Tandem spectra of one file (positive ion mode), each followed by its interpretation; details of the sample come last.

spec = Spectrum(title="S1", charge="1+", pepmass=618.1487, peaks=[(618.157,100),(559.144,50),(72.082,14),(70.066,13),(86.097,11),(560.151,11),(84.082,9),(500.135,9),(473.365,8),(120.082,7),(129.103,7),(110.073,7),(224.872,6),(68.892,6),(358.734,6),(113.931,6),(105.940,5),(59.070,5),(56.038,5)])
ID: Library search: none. No confident formula. Fragments with one fitting formula: 129.103 C6H13N2O+, 120.082 C8H10N+, 86.097 C5H12N+, 84.082 C5H10N+, 72.082 C4H10N+, 70.066 C4H8N+. Often a marker: 86.097 (leucine or isoleucine immonium), 84.082 (lysine or pipecolate immonium), 70.066 (proline immonium); isomers are possible. Elutes at 252 s.

spec = Spectrum(title="S2", charge="1+", pepmass=211.1689, peaks=[(95.086,100,"C7H11+ (C6H12O2 lost)"),(175.151,51),(81.070,50,"C6H9+ (C7H14O2 lost)"),(109.101,49,"C8H13+ (C5H10O2 lost)"),(83.086,44,"C6H11+ (C7H12O2 lost)"),(55.055,32,"C4H7+ (C9H16O2 lost)"),(133.103,32),(69.071,32,"C5H9+ (C8H14O2 lost)"),(67.055,30,"C5H7+ (C8H16O2 lost)"),(88.077,25),(97.102,24,"C7H13+ (C6H10O2 lost)"),(93.071,23,"C7H9+ (C6H14O2 lost)"),(193.163,21),(119.087,20),(97.066,19,"C6H9O+ (C7H14O lost)"),(111.081,16,"C7H11O+ (C6H12O lost)"),(105.071,10,"C8H9+ (C5H14O2 lost)"),(137.098,10),(107.086,10,"C8H11+ (C5H12O2 lost)"),(147.118,10),(149.134,10),(83.050,9,"C5H7O+ (C8H16O lost)"),(121.103,9),(123.082,9),(96.090,8),(79.055,7,"C6H7+ (C7H16O2 lost)"),(135.118,7),(91.055,7,"C7H7+ (C6H16O2 lost)")])
ID: Likely the lipid FA 13:1;O (C13H24O3, [M+H-H2O]+). Estimated probability 0.72. Elutes at 249 s.

spec = Spectrum(title="S3", charge="1+", pepmass=258.2063, peaks=[(240.196,100,"C14H26NO2+ (H2O lost)"),(95.086,39,"C7H11+ (C7H17NO3 lost)"),(243.142,39),(156.175,31,"C10H22N+ (C4H6O3 lost)"),(81.071,24,"C6H9+ (C8H19NO3 lost)"),(194.193,23),(240.273,21),(83.086,20,"C6H11+ (C8H17NO3 lost)"),(69.071,20,"C5H9+ (C9H19NO3 lost)"),(214.166,18),(97.102,15,"C7H13+ (C7H15NO3 lost)"),(87.027,14),(55.055,9,"C4H7+"),(241.202,9),(101.043,9),(104.108,8,"C5H14NO+ (C9H14O2 lost)"),(57.071,8,"C4H9+"),(172.954,7),(177.165,7),(67.055,6,"C5H7+ (C9H21NO3 lost)"),(203.110,5),(121.102,5),(109.102,5),(138.129,5),(71.086,5,"C5H11+ (C9H17NO3 lost)"),(93.070,5,"C7H9+ (C7H19NO3 lost)"),(76.023,5),(116.054,5)])
ID: Ion C14H28NO3+, likely [M+H]+ of C14H27NO3; structure open. Estimated probability 0.90. Elutes at 249 s.

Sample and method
Species: Mus musculus
Mass spectrometer: Q-Exactive
Preparation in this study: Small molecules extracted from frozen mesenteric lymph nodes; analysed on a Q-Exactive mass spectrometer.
Material: mesenteric lymph node
Latitude and longitude as deposited: 32.84 N, 117.26 W
Medium: high-fat diet
Time: 4 weeks
Genotype: LDLR knockout
Treatment: IHH exposure in chamber
Project: Mouse Mesenteric Lymph Node Metabolites
